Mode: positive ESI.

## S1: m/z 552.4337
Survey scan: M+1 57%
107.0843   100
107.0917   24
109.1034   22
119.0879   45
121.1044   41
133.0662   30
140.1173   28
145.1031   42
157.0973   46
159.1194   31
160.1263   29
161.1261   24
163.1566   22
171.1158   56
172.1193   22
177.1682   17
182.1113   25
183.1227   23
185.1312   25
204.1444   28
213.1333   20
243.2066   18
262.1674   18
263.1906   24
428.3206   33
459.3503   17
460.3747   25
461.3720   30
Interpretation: Losses from the precursor: C3H9NO2 to 461.3720. Small ions: 163.1566 C6H19N4O+. Elutes at 335 s. Collision energy 20.

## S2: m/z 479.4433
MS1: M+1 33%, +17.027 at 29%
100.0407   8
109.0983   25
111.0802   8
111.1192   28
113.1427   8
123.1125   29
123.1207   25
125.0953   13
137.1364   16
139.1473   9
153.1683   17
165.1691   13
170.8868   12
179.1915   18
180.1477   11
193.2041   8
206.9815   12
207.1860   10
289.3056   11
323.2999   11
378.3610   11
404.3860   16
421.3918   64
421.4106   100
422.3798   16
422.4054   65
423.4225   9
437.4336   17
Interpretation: Losses from the precursor: C2H2O to 437.4336. Small ions: 139.1473 C10H19+, 100.0407 C4H6NO2+. Elutes at 336 s. Collision energy 20.

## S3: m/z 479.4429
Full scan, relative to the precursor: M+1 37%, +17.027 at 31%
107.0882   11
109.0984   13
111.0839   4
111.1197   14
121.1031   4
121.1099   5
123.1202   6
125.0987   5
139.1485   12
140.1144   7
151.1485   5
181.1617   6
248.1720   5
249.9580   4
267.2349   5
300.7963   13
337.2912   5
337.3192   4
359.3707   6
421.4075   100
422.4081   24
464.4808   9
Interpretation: Small ions: 139.1485 C10H19+. Formula candidates: C31H59O3+ (score 0.34, explains 40%). Elutes at 338 s. Collision energy 20.

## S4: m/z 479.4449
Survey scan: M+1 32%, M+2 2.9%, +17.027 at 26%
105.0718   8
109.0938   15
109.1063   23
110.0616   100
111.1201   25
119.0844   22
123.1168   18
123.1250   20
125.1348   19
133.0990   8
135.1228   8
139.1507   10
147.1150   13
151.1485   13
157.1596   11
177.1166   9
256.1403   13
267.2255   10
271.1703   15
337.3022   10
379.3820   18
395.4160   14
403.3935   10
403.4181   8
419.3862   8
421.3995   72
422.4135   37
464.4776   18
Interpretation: Small ions: 151.1485 C11H19+, 110.0616 C6H8NO+. Elutes at 339 s. Collision energy 20.

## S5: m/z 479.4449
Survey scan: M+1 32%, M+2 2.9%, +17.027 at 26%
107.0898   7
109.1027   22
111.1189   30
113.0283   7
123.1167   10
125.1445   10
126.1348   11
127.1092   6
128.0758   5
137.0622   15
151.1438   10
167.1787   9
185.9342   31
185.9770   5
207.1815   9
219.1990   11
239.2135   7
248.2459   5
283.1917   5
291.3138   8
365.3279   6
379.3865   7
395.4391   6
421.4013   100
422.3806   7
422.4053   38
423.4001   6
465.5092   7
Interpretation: Small ions: 167.1787 C12H23+, 109.1027 C8H13+. Elutes at 340 s. Collision energy 20.

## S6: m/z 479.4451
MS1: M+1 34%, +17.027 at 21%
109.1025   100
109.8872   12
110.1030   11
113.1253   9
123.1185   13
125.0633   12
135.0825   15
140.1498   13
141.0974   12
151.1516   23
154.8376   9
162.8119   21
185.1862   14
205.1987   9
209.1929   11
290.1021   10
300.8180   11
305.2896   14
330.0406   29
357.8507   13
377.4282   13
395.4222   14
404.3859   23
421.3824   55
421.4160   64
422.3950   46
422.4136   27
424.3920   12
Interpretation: Small ions: 123.1185 C9H15+, 109.1025 C8H13+. Elutes at 340 s. Collision energy 20.

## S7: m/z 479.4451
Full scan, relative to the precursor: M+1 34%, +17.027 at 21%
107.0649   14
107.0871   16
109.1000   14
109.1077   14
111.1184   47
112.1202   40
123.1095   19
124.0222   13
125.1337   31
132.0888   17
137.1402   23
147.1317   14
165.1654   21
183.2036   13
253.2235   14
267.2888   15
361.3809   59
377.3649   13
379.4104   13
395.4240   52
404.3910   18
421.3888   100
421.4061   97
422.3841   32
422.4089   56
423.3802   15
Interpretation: Losses from the precursor: C4H8 to 423.3802. Small ions: 165.1654 C12H21+, 125.1337 C9H17+, 111.1184 C8H15+, 107.0871 C8H11+. Elutes at 341 s. Collision energy 20.

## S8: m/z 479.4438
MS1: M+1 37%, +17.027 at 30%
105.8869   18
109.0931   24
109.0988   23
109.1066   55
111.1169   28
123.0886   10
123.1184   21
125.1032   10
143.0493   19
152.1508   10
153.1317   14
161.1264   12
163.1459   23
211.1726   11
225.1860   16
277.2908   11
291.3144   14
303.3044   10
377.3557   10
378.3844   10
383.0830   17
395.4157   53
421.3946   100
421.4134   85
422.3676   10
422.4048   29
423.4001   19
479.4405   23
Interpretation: Small ions: 123.1184 C9H15+, 111.1169 C8H15+. Elutes at 342 s. Collision energy 20.

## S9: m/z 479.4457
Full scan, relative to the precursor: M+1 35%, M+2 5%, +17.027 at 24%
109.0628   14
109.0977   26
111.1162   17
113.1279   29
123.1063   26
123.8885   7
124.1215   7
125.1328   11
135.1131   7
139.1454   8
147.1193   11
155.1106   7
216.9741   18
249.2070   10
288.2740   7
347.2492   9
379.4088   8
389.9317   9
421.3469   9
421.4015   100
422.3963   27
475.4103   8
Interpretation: Small ions: 125.1328 C9H17+, 111.1162 C8H15+. Formula candidates: C31H59O3+ (score 0.09, explains 22%). Elutes at 343 s. Collision energy 20.

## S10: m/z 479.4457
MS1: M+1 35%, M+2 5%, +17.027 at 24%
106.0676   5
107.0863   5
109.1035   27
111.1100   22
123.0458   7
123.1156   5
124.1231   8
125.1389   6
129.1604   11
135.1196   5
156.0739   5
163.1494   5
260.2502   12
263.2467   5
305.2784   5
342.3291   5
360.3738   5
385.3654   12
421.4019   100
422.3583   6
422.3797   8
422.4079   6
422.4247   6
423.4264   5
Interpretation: Formula candidates: C31H59O3+ (score 0.58, explains 50%). Top candidate: [M+H]+ of C31H58O3. If C31H59O3+: fragment formulas: 421.4019 C28H53O2+, 385.3654 C24H49O3+, 163.1494 C12H19+, 123.1156 C9H15+, 123.0458 C7H7O2+, 107.0863 C8H11+. Elutes at 344 s. Collision energy 20.

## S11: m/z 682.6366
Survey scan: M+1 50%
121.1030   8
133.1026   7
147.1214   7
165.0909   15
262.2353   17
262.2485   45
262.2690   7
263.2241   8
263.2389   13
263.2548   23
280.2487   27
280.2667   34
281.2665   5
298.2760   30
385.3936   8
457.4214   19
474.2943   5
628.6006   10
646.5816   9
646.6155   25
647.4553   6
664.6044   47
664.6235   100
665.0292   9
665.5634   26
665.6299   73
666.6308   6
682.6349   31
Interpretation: C42H84NO5+; most likely C42H83NO5 as [M+H]+. No structure assigned. Class: Sphingolipids. Elutes at 345 s. Collision energy 20.
Annotated peaks: 682.6349 precursor; 664.6235 C42H82NO4+; 646.6155 C42H80NO3+; 628.6006 C42H78NO2+; 457.4214 C28H57O4+; 298.2760 C18H36NO2+; 280.2667 C18H34NO+; 263.2389 C18H31O+; 262.2353 C14H32NO3+; 165.0909 C10H13O2+; 133.1026 C10H13+; 121.1030 C9H13+

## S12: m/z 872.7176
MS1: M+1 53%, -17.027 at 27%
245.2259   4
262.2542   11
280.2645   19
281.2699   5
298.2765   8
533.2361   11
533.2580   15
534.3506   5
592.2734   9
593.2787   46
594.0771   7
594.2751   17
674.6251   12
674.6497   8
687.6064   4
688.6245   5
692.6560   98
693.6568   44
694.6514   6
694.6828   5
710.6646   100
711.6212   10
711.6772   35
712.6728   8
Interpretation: C50H98NO10+; most likely C50H97NO10 as [M+H]+. No structure assigned. Class: Sphingolipids. This scan alone may not settle the call. Elutes at 345 s. Collision energy 20.
Annotated peaks: 710.6646 C44H88NO5+; 694.6828 C48H88NO+; 694.6514 C47H84NO2+; 692.6560 C44H86NO4+; 687.6064 C41H83O7+; 674.6497 C44H84NO3+; 674.6251 C40H84NO6+; 298.2765 C18H36NO2+; 280.2645 C18H34NO+; 262.2542 C18H32N+; 245.2259 C18H29+

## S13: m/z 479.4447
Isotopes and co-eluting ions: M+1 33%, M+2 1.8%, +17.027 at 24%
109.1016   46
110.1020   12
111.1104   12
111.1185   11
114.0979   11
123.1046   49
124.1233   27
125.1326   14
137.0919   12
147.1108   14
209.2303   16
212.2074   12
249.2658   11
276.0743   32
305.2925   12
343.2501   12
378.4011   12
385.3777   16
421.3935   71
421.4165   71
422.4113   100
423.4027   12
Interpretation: Small ions: 125.1326 C9H17+, 111.1185 C8H15+, 109.1016 C8H13+. Elutes at 345 s. Collision energy 20.

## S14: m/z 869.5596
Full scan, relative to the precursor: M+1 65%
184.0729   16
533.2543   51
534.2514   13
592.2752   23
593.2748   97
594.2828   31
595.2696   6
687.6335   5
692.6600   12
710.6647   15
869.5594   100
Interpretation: Tentatively C=Cc1c(C)c2cc3nc(c4c5[nH]c(cc6nc(cc1[nH]2)C(C)=C6CC)c(C)c5C(O)=C4C(=O)OC)C(CCC(=O)OCC=C(C)CCC=C(C)CCCC(C)CCCC(C)C)C3C (C55H72N4O5, [M+H]+). Elutes at 346 s. Collision energy 20.
Candidates for C55H72N4O5 [M+H]+, with the chance of each: C=Cc1c(C)c2cc3nc(c4c5[nH]c(cc6nc(cc1[nH]2)C(C)=C6CC)c(C)c5C(O)=C4C(=O)OC)C(CCC(=O)OCC=C(C)CCC=C(C)CCCC(C)CCCC(C)C)C3C: 0.56; something else: 0.44
Annotated peaks: 869.5594 precursor; 593.2748 C35H37N4O5+; 592.2752 C36H38N3O5+; 533.2543 C33H33N4O3+

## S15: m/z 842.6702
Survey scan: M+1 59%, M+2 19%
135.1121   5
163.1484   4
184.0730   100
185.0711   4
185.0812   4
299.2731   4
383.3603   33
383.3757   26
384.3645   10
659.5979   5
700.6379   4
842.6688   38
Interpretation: C48H93NO8P+; most likely C48H92NO8P as [M+H]+. No structure assigned. Class: Glycerophospholipids. This scan alone may not settle the call. Elutes at 346 s. Collision energy 20.
Annotated peaks: 842.6688 precursor; 659.5979 C43H79O4+; 299.2731 C22H35+; 185.0812 C9H13O4+; 184.0730 C5H15NO4P+; 163.1484 C12H19+

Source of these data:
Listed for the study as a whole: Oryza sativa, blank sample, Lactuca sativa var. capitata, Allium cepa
Acquired on: Waters Xevo G2 Q-Tof
This injection: growth med: soil (promix and vermiculite); organism: Arctium lappa; tissue: leaf, stem
Title: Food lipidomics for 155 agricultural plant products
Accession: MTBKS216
